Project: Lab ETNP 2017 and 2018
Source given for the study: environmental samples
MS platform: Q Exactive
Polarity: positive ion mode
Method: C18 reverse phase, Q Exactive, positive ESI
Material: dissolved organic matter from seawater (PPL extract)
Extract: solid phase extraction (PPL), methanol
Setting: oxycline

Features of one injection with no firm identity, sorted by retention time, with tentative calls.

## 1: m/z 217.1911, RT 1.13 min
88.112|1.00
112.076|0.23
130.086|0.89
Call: Tentative composition C11H25N2O2+. (p = 0.68).
Peaks: 88.112 C5H14N+; 112.076 C6H10NO+; 130.086 C6H12NO2+

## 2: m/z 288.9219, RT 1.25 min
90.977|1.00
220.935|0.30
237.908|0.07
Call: Reads as inorganic or metal-containing ion. (p = 0.80)

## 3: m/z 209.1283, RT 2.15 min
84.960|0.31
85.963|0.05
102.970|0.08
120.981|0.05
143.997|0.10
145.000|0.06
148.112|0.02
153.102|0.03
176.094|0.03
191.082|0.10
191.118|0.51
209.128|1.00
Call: Tentative composition C11H17N2O2+.

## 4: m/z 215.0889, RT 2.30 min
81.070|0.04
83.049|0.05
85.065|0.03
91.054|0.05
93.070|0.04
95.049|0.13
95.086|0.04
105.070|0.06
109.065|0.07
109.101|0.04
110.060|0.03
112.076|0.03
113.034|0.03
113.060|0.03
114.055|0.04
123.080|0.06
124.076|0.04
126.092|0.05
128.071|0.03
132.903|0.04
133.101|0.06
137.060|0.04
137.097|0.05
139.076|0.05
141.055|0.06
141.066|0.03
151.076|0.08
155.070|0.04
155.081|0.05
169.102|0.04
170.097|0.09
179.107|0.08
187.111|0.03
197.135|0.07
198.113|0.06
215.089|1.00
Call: Tentative composition C8H16NaO5+. This spectrum alone may not be enough to confirm it.

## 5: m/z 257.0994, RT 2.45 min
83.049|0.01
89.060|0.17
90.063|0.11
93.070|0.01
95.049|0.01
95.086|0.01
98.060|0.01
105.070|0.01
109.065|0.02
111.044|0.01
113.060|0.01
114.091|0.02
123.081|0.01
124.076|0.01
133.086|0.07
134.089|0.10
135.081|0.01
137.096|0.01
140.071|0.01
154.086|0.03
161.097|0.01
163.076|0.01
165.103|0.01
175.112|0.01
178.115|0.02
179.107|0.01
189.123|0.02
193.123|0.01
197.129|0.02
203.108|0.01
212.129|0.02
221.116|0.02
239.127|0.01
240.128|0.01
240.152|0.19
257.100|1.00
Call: The ion is C10H18NaO6+. Another ion of the same compound would help confirm this.

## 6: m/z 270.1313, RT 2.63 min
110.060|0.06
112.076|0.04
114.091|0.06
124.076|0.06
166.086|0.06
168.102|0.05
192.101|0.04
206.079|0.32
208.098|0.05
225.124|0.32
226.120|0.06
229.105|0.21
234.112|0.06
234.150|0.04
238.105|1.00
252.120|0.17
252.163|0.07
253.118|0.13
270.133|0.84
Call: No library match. Formula: undetermined. Mass differences fit H2O to 252.120, CH4O to 238.105. Low-mass fragments fit 114.091 C6H12NO+.

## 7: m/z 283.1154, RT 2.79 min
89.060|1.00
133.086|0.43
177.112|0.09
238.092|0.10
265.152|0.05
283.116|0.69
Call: Tentative composition C12H20NaO6+. This spectrum alone may not be enough to confirm it. (p = 0.67).
Peaks: 89.060 C4H9O2+; 133.086 C6H13O3+; 177.112 C8H17O4+; 283.116 precursor

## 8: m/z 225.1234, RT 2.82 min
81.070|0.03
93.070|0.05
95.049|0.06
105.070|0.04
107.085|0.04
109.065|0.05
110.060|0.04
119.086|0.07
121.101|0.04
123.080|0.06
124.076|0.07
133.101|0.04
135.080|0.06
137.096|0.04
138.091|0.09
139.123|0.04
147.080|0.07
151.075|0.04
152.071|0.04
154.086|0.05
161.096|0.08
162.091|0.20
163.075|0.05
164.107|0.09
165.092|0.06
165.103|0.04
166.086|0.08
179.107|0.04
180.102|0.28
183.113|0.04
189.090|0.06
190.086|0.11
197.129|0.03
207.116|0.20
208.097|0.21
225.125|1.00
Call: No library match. Formula: undetermined. Mass differences fit NH3 to 208.097, H2O + NH3 to 190.086, C2H2O to 183.113, CH3NO to 180.102. Low-mass fragments fit 165.092 C10H13O2+, 164.107 C10H14NO+, 154.086 C8H12NO2+, 152.071 C8H10NO2+, 139.123 C8H15N2+, 138.091 C8H12NO+, 137.096 C9H13O+, 135.080 C9H11O+, 133.101 C10H13+, 124.076 C7H10NO+, 123.080 C8H11O+, 121.101 C9H13+, 119.086 C9H11+, 110.060 C6H8NO+, 109.065 C7H9O+, 107.085 C8H11+, 105.070 C8H9+, 95.049 C6H7O+, 93.070 C7H9+, 81.070 C6H9+.

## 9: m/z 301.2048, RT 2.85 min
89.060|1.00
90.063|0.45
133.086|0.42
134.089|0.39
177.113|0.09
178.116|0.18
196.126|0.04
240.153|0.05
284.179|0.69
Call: Tentative composition C12H30NO7+. What was isolated is the M+1 isotope of that ion.

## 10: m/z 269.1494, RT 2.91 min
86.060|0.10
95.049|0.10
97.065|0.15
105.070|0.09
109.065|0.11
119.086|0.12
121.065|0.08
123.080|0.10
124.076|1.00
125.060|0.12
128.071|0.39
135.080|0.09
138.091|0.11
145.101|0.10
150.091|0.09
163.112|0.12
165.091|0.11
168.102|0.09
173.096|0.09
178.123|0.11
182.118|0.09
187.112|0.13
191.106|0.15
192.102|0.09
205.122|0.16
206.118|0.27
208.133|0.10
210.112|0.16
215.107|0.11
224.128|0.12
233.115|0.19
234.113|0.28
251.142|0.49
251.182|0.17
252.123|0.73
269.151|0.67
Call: Tentative composition C13H21N2O4+. (p = 0.82).
Peaks: 86.060 C4H8NO+; 95.049 C6H7O+; 97.065 C6H9O+; 105.070 C8H9+; 109.065 C7H9O+; 119.086 C9H11+; 121.065 C8H9O+; 123.080 C8H11O+; 124.076 C7H10NO+; 125.060 C7H9O2+; 128.071 C6H10NO2+; 135.080 C9H11O+; 138.091 C8H12NO+; 145.101 C11H13+; 150.091 C9H12NO+; 163.112 C11H15O+; 165.091 C10H13O2+; 168.102 C9H14NO2+; 173.096 C12H13O+; 178.123 C11H16NO+; 182.118 C10H16NO2+; 191.106 C12H15O2+; 192.102 C11H14NO2+; 206.118 C12H16NO2+; 208.133 C12H18NO2+; 210.112 C11H16NO3+; 224.128 C12H18NO3+; 234.113 C13H16NO3+; 252.123 C13H18NO4+; 269.151 precursor

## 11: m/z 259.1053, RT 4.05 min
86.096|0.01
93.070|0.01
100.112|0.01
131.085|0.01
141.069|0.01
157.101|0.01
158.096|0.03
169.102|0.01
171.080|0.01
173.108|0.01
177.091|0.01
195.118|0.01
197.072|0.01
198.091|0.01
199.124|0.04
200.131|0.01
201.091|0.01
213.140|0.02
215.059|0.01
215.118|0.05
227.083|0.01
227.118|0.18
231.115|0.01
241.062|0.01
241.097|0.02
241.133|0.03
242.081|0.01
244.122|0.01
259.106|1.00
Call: The ion is C12H16N2NaO3+. Another ion of the same compound would help confirm this.

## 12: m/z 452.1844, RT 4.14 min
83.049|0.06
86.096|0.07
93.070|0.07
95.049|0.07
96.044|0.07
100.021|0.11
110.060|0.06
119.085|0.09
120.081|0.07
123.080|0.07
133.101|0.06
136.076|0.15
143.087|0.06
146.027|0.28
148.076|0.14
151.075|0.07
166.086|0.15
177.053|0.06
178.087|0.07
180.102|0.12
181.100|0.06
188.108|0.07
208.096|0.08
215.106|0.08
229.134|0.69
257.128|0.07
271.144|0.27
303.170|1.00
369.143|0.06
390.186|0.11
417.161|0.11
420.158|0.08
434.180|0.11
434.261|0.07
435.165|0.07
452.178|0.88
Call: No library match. Formula candidates: C21H30N3O6S+ (81% of fragment height). Low-mass fragments fit 166.086 C9H12NO2+, 136.076 C8H10NO+, 133.101 C10H13+, 120.081 C8H10N+, 119.085 C9H11+, 110.060 C6H8NO+, 96.044 C5H6NO+, 95.049 C6H7O+, 93.070 C7H9+, 86.096 C5H12N+, 83.049 C5H7O+.

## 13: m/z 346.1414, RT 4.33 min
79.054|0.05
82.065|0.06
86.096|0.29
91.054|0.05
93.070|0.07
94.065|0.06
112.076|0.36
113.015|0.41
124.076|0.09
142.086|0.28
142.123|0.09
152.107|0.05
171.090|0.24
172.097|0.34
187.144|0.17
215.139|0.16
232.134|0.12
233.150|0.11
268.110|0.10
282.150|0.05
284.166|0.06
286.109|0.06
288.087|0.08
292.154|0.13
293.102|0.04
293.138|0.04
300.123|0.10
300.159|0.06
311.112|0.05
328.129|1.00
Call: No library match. Formula: undetermined. Low-mass fragments fit 172.097 C8H14NO3+, 142.123 C8H16NO+, 142.086 C7H12NO2+, 124.076 C7H10NO+, 112.076 C6H10NO+, 94.065 C6H8N+, 93.070 C7H9+, 91.054 C7H7+, 86.096 C5H12N+, 82.065 C5H8N+, 79.054 C6H7+.

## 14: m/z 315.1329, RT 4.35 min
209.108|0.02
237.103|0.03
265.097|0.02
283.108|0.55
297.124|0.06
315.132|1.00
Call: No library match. Formula candidates: C17H19N2O4+ (74% of fragment height). If right, neutral C17H18N2O4, [M+H]+. If C17H19N2O4+: fragments: 297.124 C17H17N2O3+, 283.108 C16H15N2O3+, 265.097 C16H13N2O2+, 237.103 C15H13N2O+, 209.108 C14H13N2+. Mass differences fit CH4O to 283.108.

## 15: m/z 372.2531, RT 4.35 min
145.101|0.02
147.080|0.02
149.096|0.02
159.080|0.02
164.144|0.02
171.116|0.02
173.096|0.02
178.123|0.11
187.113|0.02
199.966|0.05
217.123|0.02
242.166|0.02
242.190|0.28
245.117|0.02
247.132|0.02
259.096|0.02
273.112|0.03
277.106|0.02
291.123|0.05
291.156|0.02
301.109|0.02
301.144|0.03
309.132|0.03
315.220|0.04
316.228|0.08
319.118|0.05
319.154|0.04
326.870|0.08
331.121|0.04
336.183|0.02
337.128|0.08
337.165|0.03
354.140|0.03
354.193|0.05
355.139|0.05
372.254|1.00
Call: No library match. Formula candidates: C23H34NO3+ (36% of fragment height). Low-mass fragments fit 171.116 C13H15+, 164.144 C11H18N+, 149.096 C10H13O+, 145.101 C11H13+.

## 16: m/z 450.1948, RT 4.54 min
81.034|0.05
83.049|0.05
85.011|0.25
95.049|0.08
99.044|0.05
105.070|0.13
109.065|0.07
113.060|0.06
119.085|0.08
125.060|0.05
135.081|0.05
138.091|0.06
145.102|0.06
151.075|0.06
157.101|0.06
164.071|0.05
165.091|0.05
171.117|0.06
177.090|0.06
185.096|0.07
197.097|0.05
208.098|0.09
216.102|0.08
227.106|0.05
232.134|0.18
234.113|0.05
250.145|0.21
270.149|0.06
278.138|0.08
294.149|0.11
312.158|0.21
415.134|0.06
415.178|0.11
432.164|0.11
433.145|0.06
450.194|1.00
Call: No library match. Formula: undetermined. Low-mass fragments fit 171.117 C13H15+, 165.091 C10H13O2+, 157.101 C12H13+, 138.091 C8H12NO+, 135.081 C9H11O+, 125.060 C7H9O2+, 119.085 C9H11+, 113.060 C6H9O2+, 109.065 C7H9O+, 105.070 C8H9+, 99.044 C5H7O2+, 95.049 C6H7O+, 83.049 C5H7O+, 81.034 C5H5O+.
